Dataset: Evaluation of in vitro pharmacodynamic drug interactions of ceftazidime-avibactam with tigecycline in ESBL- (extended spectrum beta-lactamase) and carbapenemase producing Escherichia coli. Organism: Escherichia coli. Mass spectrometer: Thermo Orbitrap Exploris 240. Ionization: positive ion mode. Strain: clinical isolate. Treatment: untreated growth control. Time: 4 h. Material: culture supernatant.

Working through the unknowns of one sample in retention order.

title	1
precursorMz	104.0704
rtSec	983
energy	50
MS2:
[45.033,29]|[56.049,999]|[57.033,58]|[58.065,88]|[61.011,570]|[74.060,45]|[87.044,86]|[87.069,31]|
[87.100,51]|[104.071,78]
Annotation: Likely formula C4H9NO2 ([M+H]+, ion C4H10NO2+).
Assigned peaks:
  104.071 C4H10NO2+ (precursor)
  87.044 C4H7O2+ loss of NH3
  74.060 C3H8NO+ loss of CH2O
  58.065 C3H8N+ loss of CH2O2
  57.033 C3H5O+ loss of CH5NO
  56.049 C3H6N+ loss of CH4O2
Structure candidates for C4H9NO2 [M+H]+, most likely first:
  (3-aminooxetan-3-yl)methanol, NC1(CO)COC1: 0.11
  not listed: 0.89

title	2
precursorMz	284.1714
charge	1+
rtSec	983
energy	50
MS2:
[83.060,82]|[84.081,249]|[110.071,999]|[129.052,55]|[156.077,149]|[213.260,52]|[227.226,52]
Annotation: [M+H]+ of C12H21N5O3; probably lysylhistidine, NCCCCC(N)C(=O)NC(Cc1cnc[nH]1)C(=O)O or a near isomer. Likely class: Carboxylic acids and derivatives.
Assigned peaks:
  156.077 C6H10N3O2+ loss of C6H12N2O
  110.071 C5H8N3+ loss of C7H14N2O3
  84.081 C5H10N+
  83.060 C4H7N2+
Structure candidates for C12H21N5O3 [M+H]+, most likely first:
  lysylhistidine, NCCCCC(N)C(=O)NC(Cc1cnc[nH]1)C(=O)O: 0.70
  not listed: 0.30

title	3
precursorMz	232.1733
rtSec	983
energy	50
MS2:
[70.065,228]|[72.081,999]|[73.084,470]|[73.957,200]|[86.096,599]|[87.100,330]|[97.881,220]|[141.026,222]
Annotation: Tentatively ValylIsoleucine, CCC(C)C(NC(=O)C(N)C(C)C)C(=O)O or a related isomer (C11H22N2O3, [M+H]+). The selected precursor is its M+1 isotope peak.

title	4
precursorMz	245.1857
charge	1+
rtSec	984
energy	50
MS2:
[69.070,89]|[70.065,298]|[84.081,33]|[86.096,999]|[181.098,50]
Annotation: Tentatively H-Leu-Ile-OH, CCC(C)C(NC(=O)C(N)CC(C)C)C(=O)O or a related isomer (C12H24N2O3, [M+H]+).
Assigned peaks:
  86.096 C5H12N+ loss of C7H13NO3
  70.065 C4H8N+ loss of C8H17NO3
  69.070 C5H9+ loss of C7H16N2O3

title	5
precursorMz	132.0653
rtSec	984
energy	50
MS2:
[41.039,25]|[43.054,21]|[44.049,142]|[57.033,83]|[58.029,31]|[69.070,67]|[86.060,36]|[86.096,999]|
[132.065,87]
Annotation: The ion is C5H10NO3+. Some main peaks are unassigned, so the spectrum may be mixed. The spectrum may be mixed.

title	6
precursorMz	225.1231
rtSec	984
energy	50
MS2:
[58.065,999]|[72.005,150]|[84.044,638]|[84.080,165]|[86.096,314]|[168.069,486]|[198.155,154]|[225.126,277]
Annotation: The ion is C11H17N2O3+. A better scan would help confirm this.
Assigned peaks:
  86.096 C5H12N+ loss of C6H5NO3
  84.080 C5H10N+ loss of C6H7NO3
  84.044 C4H6NO+ loss of C7H11NO2
  58.065 C3H8N+ loss of C8H9NO3

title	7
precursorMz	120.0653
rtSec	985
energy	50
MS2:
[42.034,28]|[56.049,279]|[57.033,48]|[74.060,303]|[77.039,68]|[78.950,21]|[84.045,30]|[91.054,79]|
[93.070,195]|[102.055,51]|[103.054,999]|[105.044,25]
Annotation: The ion is C4H10NO3+.

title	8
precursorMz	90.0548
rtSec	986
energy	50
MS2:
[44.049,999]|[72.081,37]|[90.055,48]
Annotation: Likely formula C3H7NO2 ([M+H]+, ion C3H8NO2+).
Assigned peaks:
  90.055 C3H8NO2+ (precursor)
  44.049 C2H6N+ loss of CH2O2
Structure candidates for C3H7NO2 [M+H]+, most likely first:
  Alanine, CC(N)C(=O)O: 0.34
  Sarcosine, CNCC(=O)O: 0.03
  not listed: 0.63

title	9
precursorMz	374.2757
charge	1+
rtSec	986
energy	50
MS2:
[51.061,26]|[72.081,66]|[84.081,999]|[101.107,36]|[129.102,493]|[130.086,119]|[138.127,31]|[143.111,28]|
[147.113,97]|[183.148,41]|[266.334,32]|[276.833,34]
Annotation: Tentatively lysylvalyllysine, CC(C)C(NC(=O)C(N)CCCCN)C(=O)NC(CCCCN)C(=O)O or a related isomer (C17H35N5O4, [M+H]+).
Assigned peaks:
  147.113 C6H15N2O2+
  130.086 C6H12NO2+
  129.102 C6H13N2O+
  84.081 C5H10N+
  72.081 C4H10N+
Structure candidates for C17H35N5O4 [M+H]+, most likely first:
  lysylvalyllysine, CC(C)C(NC(=O)C(N)CCCCN)C(=O)NC(CCCCN)C(=O)O: 0.52
  not listed: 0.48

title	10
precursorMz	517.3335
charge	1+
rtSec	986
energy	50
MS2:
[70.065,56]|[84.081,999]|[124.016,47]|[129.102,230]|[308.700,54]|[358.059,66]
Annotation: Likely formula C23H44N6O7 ([M+H]+, ion C23H45N6O7+). A better scan would help confirm this.
Assigned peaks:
  129.102 C6H13N2O+
  84.081 C5H10N+
  70.065 C4H8N+

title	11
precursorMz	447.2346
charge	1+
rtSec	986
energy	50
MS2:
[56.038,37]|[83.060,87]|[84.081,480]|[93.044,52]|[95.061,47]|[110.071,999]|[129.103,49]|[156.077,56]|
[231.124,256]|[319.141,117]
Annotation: [M+H]+ of C21H30N6O5; probably NCCCCC(N)C(=O)NC(Cc1cnc[nH]1)C(=O)NC(Cc1ccc(O)cc1)C(=O)O or a near isomer.
Assigned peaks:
  319.141 C17H21NO5+•
  231.124 C12H15N4O+
  156.077 C6H10N3O2+
  129.103 C6H13N2O+
  110.071 C5H8N3+
  95.061 C5H7N2+
  93.044 C5H5N2+
  84.081 C5H10N+
  83.060 C4H7N2+
Structure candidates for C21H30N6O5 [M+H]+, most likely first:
  NCCCCC(N)C(=O)NC(Cc1cnc[nH]1)C(=O)NC(Cc1ccc(O)cc1)C(=O)O: 0.73
  not listed: 0.27

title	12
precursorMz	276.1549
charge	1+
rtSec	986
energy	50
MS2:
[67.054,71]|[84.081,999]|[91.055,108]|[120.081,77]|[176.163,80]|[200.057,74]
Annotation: Likely formula C11H21N3O5 ([M+H]+, ion C11H22N3O5+). A better scan would help confirm this.
Assigned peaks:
  120.081 C8H10N+ loss of C3H12N2O5
  91.055 C7H7+ loss of C4H15N3O5
  84.081 C5H10N+ loss of C6H12N2O5
  67.054 C5H7+
Structure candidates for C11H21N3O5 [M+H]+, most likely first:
  lysylglutamic acid, NCCCCC(N)C(=O)NC(CCC(=O)O)C(=O)O: 0.34
  gamma-Glutamyllysine, NCCCCC(NC(=O)CCC(N)C(=O)O)C(=O)O: 0.10
  not listed: 0.56

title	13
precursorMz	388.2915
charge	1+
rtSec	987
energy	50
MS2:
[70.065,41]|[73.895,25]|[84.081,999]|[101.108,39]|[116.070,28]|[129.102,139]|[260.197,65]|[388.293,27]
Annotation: Likely formula C18H37N5O4 ([M+H]+, ion C18H38N5O4+).
Assigned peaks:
  388.293 C18H38N5O4+ (precursor)
  260.197 C12H26N3O3+ loss of C6H12N2O
  129.102 C6H13N2O+
  84.081 C5H10N+
  70.065 C4H8N+

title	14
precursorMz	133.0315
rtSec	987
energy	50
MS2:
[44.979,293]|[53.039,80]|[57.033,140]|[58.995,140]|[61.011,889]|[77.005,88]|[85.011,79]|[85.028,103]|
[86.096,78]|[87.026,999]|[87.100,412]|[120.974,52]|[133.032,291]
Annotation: Likely formula C5H8O2S ([M+H]+, ion C5H9O2S+). The spectrum may be mixed.
Assigned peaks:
  133.032 C5H9O2S+ (precursor)
  87.026 C4H7S+ loss of CH2O2
  85.028 C4H5O2+ loss of CH4S
  85.011 C4H5S+ loss of CH4O2
  77.005 C2H5OS+ loss of C3H4O
  61.011 C2H5S+ loss of C3H4O2
  58.995 C2H3S+ loss of C3H6O2
  57.033 C3H5O+ loss of C2H4OS
  53.039 C4H5+ loss of CH4O2S
  44.979 CHS+ loss of C4H8O2
Structure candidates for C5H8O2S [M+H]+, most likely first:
  3-methylsulfanyloxolan-2-one, CSC1CCOC1=O: 0.19
  not listed: 0.81

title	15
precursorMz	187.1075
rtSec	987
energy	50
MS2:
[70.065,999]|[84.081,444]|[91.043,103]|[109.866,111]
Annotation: Likely formula C8H14N2O3 ([M+H]+, ion C8H15N2O3+). The spectrum may be mixed.
Assigned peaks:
  84.081 C5H10N+ loss of C3H5NO3
  70.065 C4H8N+ loss of C4H7NO3
Structure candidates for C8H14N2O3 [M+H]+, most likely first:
  Alanyl-proline, CC(N)C(=O)N1CCCC1C(=O)O: 0.35
  not listed: 0.65

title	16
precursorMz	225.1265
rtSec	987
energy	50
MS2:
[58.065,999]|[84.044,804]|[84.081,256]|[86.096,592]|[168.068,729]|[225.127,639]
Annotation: Tentative composition C8H21N2O3S+.
Assigned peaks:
  225.127 C8H21N2O3S+ (precursor)
  168.068 C5H14NO3S+ loss of C3H7N
  86.096 C5H12N+ loss of C3H9NO3S
  84.081 C5H10N+ loss of C3H11NO3S
  84.044 C4H6NO+ loss of C4H15NO2S
  58.065 C3H8N+ loss of C5H13NO3S
Structure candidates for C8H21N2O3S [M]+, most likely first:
  3-aminopropyl-dimethyl-(3-sulfopropyl)azanium, C[N+](C)(CCCN)CCCS(=O)(=O)O: 0.24
  not listed: 0.76

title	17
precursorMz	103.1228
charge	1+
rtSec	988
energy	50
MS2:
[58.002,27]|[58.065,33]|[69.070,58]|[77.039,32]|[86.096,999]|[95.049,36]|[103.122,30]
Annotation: [M+H]+ of C5H14N2, probably Cadaverine, NCCCCCN.
Assigned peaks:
  103.122 C5H15N2+ (precursor)
  86.096 C5H12N+ loss of NH3
Structure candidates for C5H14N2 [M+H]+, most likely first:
  Cadaverine, NCCCCCN: 0.86
  not listed: 0.14

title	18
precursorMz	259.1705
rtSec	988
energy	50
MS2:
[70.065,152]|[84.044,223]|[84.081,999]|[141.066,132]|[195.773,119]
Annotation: No annotation.

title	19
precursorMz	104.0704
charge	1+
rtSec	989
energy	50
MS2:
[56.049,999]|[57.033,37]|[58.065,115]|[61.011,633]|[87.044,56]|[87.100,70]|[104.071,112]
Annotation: Likely formula C4H9NO2 ([M+H]+, ion C4H10NO2+).
Assigned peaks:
  104.071 C4H10NO2+ (precursor)
  87.044 C4H7O2+ loss of NH3
  58.065 C3H8N+ loss of CH2O2
  56.049 C3H6N+ loss of CH4O2
Structure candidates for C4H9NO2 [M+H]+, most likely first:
  (3-aminooxetan-3-yl)methanol, NC1(CO)COC1: 0.11
  not listed: 0.89
